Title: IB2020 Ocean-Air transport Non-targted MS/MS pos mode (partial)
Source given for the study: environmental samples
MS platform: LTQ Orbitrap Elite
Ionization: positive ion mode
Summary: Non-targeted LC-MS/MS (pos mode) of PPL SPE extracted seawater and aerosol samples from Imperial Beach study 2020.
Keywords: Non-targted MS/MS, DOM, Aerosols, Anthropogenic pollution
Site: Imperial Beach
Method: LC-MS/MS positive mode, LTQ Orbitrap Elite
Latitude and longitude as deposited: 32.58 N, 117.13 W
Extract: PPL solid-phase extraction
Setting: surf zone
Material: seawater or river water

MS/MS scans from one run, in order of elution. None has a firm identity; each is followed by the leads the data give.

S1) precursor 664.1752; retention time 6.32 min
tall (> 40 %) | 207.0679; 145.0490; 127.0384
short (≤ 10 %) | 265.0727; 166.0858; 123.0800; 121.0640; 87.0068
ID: By mass alone: 166.0858 C9H12NO2+, 145.0490 C6H9O4+, 127.0384 C6H7O3+, 123.0800 C8H11O+. Ranked ion formulas (unconfirmed): C23H38NO19S+ (score 0.09, explains 100%). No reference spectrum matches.

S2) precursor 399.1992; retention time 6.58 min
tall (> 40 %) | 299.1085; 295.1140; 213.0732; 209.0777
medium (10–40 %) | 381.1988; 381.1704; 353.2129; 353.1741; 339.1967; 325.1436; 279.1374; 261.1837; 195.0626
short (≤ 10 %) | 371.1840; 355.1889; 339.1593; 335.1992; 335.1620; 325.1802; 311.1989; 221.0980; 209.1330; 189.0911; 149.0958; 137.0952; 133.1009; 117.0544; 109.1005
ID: By mass alone: 149.0958 C10H13O+, 137.0952 C9H13O+, 133.1009 C10H13+, 117.0544 C5H9O3+, 109.1005 C8H13+. No confident formula. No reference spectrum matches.

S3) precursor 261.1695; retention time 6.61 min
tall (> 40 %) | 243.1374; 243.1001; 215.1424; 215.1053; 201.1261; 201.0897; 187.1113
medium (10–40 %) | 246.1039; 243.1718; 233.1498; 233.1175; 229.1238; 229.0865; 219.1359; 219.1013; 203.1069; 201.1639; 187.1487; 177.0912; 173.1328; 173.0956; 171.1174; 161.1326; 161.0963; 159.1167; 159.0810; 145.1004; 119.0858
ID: Ion formula probably C13H25O5+. Another ion of the same compound would help confirm this.

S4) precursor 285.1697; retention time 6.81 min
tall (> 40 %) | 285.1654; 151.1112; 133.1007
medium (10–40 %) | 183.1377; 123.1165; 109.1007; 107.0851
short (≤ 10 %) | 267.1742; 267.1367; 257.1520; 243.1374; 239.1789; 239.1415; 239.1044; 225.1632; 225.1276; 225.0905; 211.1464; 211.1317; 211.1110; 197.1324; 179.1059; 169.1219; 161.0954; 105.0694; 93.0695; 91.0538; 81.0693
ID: Ion formula probably C15H25O5+. Estimated probability 0.77.
Assigned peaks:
  m/z 285.1654 precursor
  m/z 211.1317 C12H19O3+ loss of C3H6O2
  m/z 183.1377 C11H19O2+
  m/z 179.1059 C11H15O2+
  m/z 169.1219 C10H17O2+
  m/z 151.1112 C10H15O+
  m/z 133.1007 C10H13+
  m/z 123.1165 C9H15+
  m/z 109.1007 C8H13+
  m/z 107.0851 C8H11+
  m/z 105.0694 C8H9+
  m/z 93.0695 C7H9+
  m/z 91.0538 C7H7+
  m/z 81.0693 C6H9+

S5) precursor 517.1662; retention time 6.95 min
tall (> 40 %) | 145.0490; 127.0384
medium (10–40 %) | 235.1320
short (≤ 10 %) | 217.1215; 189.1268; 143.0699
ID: By mass alone: 145.0490 C6H9O4+, 127.0384 C6H7O3+. No confident formula. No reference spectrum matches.

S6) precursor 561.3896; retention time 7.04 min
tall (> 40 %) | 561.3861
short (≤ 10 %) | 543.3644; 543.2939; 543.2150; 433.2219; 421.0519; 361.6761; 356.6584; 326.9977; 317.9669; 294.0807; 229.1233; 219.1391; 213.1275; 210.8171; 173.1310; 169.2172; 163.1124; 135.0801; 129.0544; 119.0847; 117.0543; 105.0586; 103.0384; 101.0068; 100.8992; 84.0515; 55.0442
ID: By mass alone: 135.0801 C9H11O+, 129.0544 C6H9O3+, 119.0847 C9H11+, 117.0543 C5H9O3+, 103.0384 C4H7O3+. No confident formula. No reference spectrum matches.

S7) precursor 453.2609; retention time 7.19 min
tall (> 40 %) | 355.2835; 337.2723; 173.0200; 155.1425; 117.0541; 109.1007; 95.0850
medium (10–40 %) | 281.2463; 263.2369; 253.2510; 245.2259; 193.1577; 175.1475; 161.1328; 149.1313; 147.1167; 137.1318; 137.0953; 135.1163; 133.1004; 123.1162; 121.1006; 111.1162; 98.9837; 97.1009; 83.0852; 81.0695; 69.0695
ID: Losses from the precursor: H3PO4 to 355.2835. By mass alone: 155.1425 C10H19O+, 147.1167 C11H15+, 137.1318 C10H17+, 137.0953 C9H13O+, 135.1163 C10H15+, 133.1004 C10H13+, 123.1162 C9H15+, 121.1006 C9H13+, 117.0541 C5H9O3+, 111.1162 C8H15+, 109.1007 C8H13+, 97.1009 C7H13+, 95.0850 C7H11+, 83.0852 C6H11+, 81.0695 C6H9+, 69.0695 C5H9+. No confident formula. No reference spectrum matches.

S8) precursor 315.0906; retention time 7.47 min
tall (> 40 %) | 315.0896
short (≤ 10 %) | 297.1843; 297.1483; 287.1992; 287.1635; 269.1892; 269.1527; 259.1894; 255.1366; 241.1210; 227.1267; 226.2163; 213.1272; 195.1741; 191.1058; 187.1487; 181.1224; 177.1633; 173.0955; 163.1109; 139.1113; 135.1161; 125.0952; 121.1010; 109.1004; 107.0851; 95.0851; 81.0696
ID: By mass alone: 163.1109 C11H15O+, 139.1113 C9H15O+, 135.1161 C10H15+, 125.0952 C8H13O+, 121.1010 C9H13+, 109.1004 C8H13+, 107.0851 C8H11+, 95.0851 C7H11+, 81.0696 C6H9+. No confident formula. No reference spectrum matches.

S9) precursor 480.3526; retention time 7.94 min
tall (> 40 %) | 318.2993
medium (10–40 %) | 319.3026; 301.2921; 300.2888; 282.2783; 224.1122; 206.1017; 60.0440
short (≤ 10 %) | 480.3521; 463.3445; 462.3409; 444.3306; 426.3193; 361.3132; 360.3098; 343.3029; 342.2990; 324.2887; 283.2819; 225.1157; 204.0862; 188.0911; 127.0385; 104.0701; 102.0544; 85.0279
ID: A weak lead: HexSPB 18:0;O3, C24H49NO8, [M+H]+. Estimated probability 0.55.
Assigned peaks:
  m/z 480.3521 precursor
  m/z 462.3409 C24H48NO7+ loss of H2O
  m/z 360.3098 C20H42NO4+
  m/z 342.2990 C20H40NO3+
  m/z 318.2993 C18H40NO3+
  m/z 300.2888 C18H38NO2+
  m/z 282.2783 C18H36NO+
  m/z 224.1122 C8H18NO6+
  m/z 206.1017 C8H16NO5+
  m/z 102.0544 C4H8NO2+
  m/z 60.0440 C2H6NO+

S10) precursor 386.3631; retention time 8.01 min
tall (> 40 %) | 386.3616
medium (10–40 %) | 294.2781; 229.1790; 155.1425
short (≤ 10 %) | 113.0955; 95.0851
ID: Ion formula probably C23H48NO3+. Estimated probability 0.73.
Assigned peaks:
  m/z 386.3616 precursor
  m/z 229.1790 C13H25O3+
  m/z 155.1425 C10H19O+

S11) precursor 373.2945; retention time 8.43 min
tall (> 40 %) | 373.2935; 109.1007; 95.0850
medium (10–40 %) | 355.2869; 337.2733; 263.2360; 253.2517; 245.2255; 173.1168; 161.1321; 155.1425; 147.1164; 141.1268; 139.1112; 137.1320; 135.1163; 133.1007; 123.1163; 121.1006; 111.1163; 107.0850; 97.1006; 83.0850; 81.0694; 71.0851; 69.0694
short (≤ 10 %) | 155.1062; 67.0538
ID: A weak lead: MG 18:1;O, C21H40O5, [M+H]+. Estimated probability 0.67.
Assigned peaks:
  m/z 373.2935 precursor
  m/z 337.2733 C21H37O3+ loss of 2 H2O
  m/z 263.2360 C18H31O+
  m/z 253.2517 C17H33O+
  m/z 245.2255 C18H29+
  m/z 173.1168 C9H17O3+
  m/z 161.1321 C12H17+
  m/z 155.1425 C10H19O+
  m/z 155.1062 C9H15O2+
  m/z 147.1164 C11H15+
  m/z 141.1268 C9H17O+
  m/z 139.1112 C9H15O+
  m/z 137.1320 C10H17+
  m/z 135.1163 C10H15+
  m/z 133.1007 C10H13+
  m/z 123.1163 C9H15+
  m/z 121.1006 C9H13+
  m/z 111.1163 C8H15+
  m/z 109.1007 C8H13+
  m/z 107.0850 C8H11+
  m/z 97.1006 C7H13+
  m/z 95.0850 C7H11+
  m/z 83.0850 C6H11+
  m/z 81.0694 C6H9+
  m/z 71.0851 C5H11+
  m/z 69.0694 C5H9+
  m/z 67.0538 C5H7+

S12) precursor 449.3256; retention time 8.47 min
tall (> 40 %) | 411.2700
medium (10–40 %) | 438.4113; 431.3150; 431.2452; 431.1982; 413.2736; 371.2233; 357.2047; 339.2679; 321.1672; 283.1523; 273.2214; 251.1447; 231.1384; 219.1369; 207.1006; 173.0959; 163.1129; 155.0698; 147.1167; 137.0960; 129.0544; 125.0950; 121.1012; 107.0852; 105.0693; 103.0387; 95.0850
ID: Ion formula probably C27H45O5+.

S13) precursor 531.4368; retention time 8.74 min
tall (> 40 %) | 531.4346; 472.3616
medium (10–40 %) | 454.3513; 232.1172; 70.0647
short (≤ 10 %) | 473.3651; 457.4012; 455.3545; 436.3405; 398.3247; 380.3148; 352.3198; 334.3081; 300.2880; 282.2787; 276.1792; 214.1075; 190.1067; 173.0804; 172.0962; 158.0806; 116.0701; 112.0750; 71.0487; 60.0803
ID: Losses from the precursor: C3H9N to 472.3616. Ranked ion formulas (unconfirmed): C29H59N2O6+ (score 0.77, explains 84%). Under C29H59N2O6+: fragment formulas: 472.3616 C26H50NO6+, 454.3513 C26H48NO5+, 436.3405 C26H46NO4+, 398.3247 C23H44NO4+, 352.3198 C22H42NO2+, 276.1792 C13H26NO5+, 232.1172 C10H18NO5+, 190.1067 C8H16NO4+, 173.0804 C8H13O4+, 172.0962 C8H14NO3+, 158.0806 C7H12NO3+, 116.0701 C5H10NO2+, 71.0487 C4H7O+, 70.0647 C4H8N+. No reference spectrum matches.

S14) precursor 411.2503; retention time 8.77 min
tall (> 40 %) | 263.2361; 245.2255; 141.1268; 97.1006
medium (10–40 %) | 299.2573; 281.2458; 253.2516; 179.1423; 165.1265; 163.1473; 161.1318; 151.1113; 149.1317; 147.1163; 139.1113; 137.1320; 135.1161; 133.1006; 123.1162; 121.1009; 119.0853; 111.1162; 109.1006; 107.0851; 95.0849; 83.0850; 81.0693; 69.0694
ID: Ranked ion formulas (unconfirmed): C19H40O7P+ (score 0.64, explains 100%); C24H36NaO4+ (score 0.17, explains 100%). If right, neutral C19H39O7P, [M+H]+. Under C19H40O7P+: fragments: 299.2573 C18H35O3+, 281.2458 C18H33O2+, 263.2361 C18H31O+, 253.2516 C17H33O+, 245.2255 C18H29+, 179.1423 C12H19O+, 165.1265 C11H17O+, 163.1473 C12H19+, 161.1318 C12H17+, 151.1113 C10H15O+, 149.1317 C11H17+, 147.1163 C11H15+, 141.1268 C9H17O+, 139.1113 C9H15O+, 137.1320 C10H17+, 135.1161 C10H15+, 133.1006 C10H13+, 123.1162 C9H15+, 121.1009 C9H13+, 119.0853 C9H11+, 111.1162 C8H15+, 109.1006 C8H13+, 107.0851 C8H11+, 97.1006 C7H13+, 95.0849 C7H11+, 83.0850 C6H11+, 81.0693 C6H9+, 69.0694 C5H9+. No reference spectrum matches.

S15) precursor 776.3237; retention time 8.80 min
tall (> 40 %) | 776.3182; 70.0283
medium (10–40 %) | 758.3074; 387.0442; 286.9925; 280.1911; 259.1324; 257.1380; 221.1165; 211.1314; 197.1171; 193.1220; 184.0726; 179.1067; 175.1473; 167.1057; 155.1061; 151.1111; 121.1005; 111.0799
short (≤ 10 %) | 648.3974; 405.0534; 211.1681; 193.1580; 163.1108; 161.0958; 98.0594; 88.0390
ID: By mass alone: 163.1108 C11H15O+, 155.1061 C9H15O2+, 151.1111 C10H15O+, 121.1005 C9H13+, 111.0799 C7H11O+, 98.0594 C5H8NO+, 88.0390 C3H6NO2+, 70.0283 C3H4NO+. No confident formula. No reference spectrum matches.

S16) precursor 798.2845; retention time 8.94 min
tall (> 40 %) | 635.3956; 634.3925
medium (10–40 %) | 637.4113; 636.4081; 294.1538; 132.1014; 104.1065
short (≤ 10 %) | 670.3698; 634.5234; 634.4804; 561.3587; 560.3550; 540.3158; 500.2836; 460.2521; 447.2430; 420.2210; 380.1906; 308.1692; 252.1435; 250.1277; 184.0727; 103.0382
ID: By mass alone: 132.1014 C6H14NO2+, 104.1065 C5H14NO+. No confident formula. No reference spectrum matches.

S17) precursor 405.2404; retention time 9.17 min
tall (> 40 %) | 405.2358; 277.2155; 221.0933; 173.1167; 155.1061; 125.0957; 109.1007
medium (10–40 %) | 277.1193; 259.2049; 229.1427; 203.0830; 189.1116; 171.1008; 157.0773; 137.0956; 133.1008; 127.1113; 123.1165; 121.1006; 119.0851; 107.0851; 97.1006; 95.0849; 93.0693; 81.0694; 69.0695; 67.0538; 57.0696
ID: By mass alone: 173.1167 C9H17O3+, 171.1008 C9H15O3+, 155.1061 C9H15O2+, 137.0956 C9H13O+, 133.1008 C10H13+, 127.1113 C8H15O+, 125.0957 C8H13O+, 123.1165 C9H15+, 121.1006 C9H13+, 119.0851 C9H11+, 109.1007 C8H13+, 107.0851 C8H11+, 97.1006 C7H13+, 95.0849 C7H11+, 93.0693 C7H9+, 81.0694 C6H9+, 69.0695 C5H9+, 67.0538 C5H7+, 57.0696 C4H9+. Ranked ion formulas (unconfirmed): C20H38O6P+ (score 0.14, explains 96%). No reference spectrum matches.

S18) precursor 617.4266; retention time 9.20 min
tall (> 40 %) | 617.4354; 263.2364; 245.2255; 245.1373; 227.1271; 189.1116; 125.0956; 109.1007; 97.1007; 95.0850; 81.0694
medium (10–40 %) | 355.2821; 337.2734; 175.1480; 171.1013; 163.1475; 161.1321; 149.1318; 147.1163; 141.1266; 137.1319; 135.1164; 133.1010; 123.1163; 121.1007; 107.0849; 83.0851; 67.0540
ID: Ranked ion formulas (unconfirmed): C33H61O10+ (score 0.55, explains 100%). If right, neutral C33H60O10, [M+H]+. Under C33H61O10+: assigned ions: 355.2821 C21H39O4+, 337.2734 C21H37O3+, 263.2364 C18H31O+, 245.2255 C18H29+, 245.1373 C12H21O5+, 227.1271 C12H19O4+, 189.1116 C9H17O4+, 175.1480 C13H19+, 171.1013 C9H15O3+, 163.1475 C12H19+, 161.1321 C12H17+, 149.1318 C11H17+, 147.1163 C11H15+, 141.1266 C9H17O+, 137.1319 C10H17+, 135.1164 C10H15+, 133.1010 C10H13+, 125.0956 C8H13O+, 123.1163 C9H15+, 121.1007 C9H13+, 109.1007 C8H13+, 107.0849 C8H11+, 97.1007 C7H13+, 95.0850 C7H11+, 83.0851 C6H11+, 81.0694 C6H9+, 67.0540 C5H7+. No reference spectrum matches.

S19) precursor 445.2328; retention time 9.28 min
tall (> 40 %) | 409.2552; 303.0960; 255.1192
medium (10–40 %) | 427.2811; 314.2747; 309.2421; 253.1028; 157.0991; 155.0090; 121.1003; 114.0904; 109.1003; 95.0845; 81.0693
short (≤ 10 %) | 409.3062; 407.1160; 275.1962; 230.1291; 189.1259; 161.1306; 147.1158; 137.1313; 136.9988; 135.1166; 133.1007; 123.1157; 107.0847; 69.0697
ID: Losses from the precursor: HCl to 409.2552. By mass alone: 147.1158 C11H15+, 135.1166 C10H15+, 133.1007 C10H13+, 121.1003 C9H13+, 114.0904 C6H12NO+, 109.1003 C8H13+, 107.0847 C8H11+, 81.0693 C6H9+, 69.0697 C5H9+. No confident formula. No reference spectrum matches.
